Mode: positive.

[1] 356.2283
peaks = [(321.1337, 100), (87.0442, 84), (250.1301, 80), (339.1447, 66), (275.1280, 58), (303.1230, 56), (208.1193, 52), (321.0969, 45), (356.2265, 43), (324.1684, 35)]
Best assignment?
The ion is C15H34NO8+. A better scan would help confirm this. Some main peaks are unassigned, so the spectrum may be mixed. RT = 252 s

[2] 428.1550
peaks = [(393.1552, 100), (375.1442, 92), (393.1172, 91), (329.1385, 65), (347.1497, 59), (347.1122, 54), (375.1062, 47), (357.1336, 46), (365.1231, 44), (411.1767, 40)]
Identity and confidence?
Ion C19H26NO10+, likely [M+NH4]+ of C19H22O10; structure open. RT = 243 s

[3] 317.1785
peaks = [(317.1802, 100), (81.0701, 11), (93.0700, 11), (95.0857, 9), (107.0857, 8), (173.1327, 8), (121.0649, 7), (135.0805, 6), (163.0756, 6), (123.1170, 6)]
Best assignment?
Tentative composition C16H29O4S+. This ion alone may not settle the call. RT = 253 s

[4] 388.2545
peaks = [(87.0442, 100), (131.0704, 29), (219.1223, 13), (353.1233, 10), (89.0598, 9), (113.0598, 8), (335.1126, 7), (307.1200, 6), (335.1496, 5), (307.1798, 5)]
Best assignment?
Tentatively Octaethylene glycol, OCCOCCOCCOCCOCCOCCOCCOCCO (C16H34O9, [M+NH4]+). RT = 251 s.
Candidates for C16H34O9 [M+NH4]+, with the chance of each: Octaethylene glycol, OCCOCCOCCOCCOCCOCCOCCOCCO: 56%; something else: 44%

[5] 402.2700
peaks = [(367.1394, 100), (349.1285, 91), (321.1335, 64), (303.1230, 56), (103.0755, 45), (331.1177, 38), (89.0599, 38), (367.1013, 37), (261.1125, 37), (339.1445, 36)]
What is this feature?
Ion C17H40NO9+, likely [M+NH4]+ of C17H36O9; structure open. Some main peaks are unassigned, so the spectrum may be mixed. RT = 248 s

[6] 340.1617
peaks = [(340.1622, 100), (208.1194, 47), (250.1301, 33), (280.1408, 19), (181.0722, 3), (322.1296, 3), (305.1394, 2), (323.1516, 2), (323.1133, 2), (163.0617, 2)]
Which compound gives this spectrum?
Neutral losses: C2H4O2 to 280.1408, C5H8O4 to 208.1194. RT = 240 s

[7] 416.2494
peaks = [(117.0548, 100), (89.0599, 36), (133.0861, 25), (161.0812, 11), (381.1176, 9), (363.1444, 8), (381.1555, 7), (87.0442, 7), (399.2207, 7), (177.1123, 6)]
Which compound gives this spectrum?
Tentatively COC(=O)COCCOCCOCCOCCOCCOCCOCCO or a related isomer (C17H34O10, [M+NH4]+). Likely class: Carboxylic acids and derivatives. RT = 254 s.
Candidates for C17H34O10 [M+NH4]+, with the chance of each: COC(=O)COCCOCCOCCOCCOCCOCCOCCO: 38%; something else: 62%

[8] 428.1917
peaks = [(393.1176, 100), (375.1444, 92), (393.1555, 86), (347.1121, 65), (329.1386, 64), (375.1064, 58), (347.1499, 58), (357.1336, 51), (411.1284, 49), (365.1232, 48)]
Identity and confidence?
Ion C20H30NO9+, likely [M+NH4]+ of C20H26O9; structure open. RT = 239 s

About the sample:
Source given for the study: Ocean Environmental Samples
Mass spectrometer: Q Exactive
Method: Q Exactive LC-MS
Study: 220420 PlumesBlooms EnvMetabOrbi
Tags: Ocean
Accession: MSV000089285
